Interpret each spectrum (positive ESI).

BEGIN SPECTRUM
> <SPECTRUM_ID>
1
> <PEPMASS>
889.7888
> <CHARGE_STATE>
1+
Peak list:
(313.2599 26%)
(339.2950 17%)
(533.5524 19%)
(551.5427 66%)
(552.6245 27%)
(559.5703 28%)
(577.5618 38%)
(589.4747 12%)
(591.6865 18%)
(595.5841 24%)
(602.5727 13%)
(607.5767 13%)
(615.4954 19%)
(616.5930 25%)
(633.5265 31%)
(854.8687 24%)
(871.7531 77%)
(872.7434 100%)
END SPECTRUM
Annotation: Tentative composition C55H105N2O6+. Another ion of the same compound would help confirm this. Retention time: 70.0 min.

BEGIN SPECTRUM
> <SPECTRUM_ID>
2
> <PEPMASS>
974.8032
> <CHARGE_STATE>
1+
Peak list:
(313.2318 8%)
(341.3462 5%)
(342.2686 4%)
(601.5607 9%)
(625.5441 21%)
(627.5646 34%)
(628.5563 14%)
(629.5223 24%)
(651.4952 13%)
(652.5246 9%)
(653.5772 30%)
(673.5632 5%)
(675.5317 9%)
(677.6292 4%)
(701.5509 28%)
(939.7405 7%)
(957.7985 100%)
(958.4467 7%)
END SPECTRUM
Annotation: Tentative composition C63H108NO6+. A better scan would help confirm this. Retention time: 69.7 min.

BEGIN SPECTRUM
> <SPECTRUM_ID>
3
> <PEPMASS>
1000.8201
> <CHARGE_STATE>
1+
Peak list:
(311.2052 5%)
(313.2173 5%)
(341.2291 5%) C19H33O5+
(625.5110 5%)
(627.5177 6%)
(651.5110 8%)
(653.5665 51%) C40H77O6+
(654.6494 4%) C45H84NO+
(655.5840 81%) C40H79O6+
(657.5701 5%)
(677.6023 4%) C43H81O5+
(679.6576 15%)
(681.6837 4%) C48H89O+
(699.6027 21%) C49H79O2+
(701.6538 5%) C50H85O+
(727.5720 13%) C45H77NO6+•
(965.8483 6%)
(983.8196 100%) C65H109NO5+•
END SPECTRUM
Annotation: Tentative composition C65H110NO6+. A better scan would help confirm this. Retention time: 70.0 min.

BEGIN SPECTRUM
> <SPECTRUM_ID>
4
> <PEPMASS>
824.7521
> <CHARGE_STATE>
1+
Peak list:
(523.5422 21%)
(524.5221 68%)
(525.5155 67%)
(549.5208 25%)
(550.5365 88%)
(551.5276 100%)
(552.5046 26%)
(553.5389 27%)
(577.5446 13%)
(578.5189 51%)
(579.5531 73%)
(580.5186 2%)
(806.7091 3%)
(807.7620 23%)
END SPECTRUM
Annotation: Tentative composition C51H100NO6+. The selected precursor is its M+2 isotope peak. Retention time: 69.8 min.

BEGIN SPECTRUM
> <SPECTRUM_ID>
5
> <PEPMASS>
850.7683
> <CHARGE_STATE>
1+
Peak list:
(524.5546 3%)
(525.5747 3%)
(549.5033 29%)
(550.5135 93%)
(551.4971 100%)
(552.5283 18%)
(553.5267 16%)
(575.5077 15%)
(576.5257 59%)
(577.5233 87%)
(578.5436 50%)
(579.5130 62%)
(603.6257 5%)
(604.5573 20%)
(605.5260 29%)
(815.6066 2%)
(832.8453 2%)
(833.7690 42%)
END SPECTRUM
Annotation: Tentative composition C53H102NO6+. The selected precursor is its M+2 isotope peak. Retention time: 69.9 min.

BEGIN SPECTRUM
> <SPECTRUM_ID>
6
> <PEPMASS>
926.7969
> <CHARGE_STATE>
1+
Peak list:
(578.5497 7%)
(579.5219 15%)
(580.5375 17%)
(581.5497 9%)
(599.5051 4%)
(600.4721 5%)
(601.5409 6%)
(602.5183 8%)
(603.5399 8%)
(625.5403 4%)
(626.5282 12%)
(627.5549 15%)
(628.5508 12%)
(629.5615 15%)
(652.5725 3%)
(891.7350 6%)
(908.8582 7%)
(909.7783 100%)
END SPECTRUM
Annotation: Tentative composition C59H106NO6+. The selected precursor is its M+2 isotope peak. Retention time: 69.6 min.

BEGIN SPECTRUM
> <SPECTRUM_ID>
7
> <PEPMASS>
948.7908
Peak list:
(269.2391 5%)
(287.1820 4%) C15H27O5+
(293.2285 3%)
(311.1801 5%)
(341.2865 18%)
(603.5402 100%)
(623.5457 3%)
(625.5887 4%) C43H77O2+
(627.5404 96%)
(628.2477 4%)
(629.5493 6%)
(647.5802 28%) C41H77NO4+•
(649.5721 4%) C41H77O5+
(651.5452 11%)
(675.5076 3%)
(913.8755 6%)
(931.7567 67%)
(932.5217 2%)
END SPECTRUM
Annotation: Tentative composition C61H106NO6+. Likely class: Glycerolipids. Retention time: 70.0 min.

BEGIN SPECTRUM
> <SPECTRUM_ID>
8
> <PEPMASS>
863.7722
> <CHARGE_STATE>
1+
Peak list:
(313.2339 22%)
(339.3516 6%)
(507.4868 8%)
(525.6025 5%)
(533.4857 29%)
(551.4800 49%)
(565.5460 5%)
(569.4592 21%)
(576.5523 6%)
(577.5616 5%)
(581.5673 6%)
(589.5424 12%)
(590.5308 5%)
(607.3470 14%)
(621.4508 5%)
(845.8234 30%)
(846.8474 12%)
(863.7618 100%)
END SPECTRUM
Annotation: The ion is C53H103N2O6+. Another ion of the same compound would help confirm this. Retention time: 69.9 min.

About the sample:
Organism or sample type: Mus musculus
Study design: Lipidomics of mouse lungs during normal postnatal development, comparing post-natal day 7, day 14 and adult animals. Lipid fractions from a modified Folch extraction were analysed by LC-MS/MS.
Strain: C57BL/6J
Material: lung
Method: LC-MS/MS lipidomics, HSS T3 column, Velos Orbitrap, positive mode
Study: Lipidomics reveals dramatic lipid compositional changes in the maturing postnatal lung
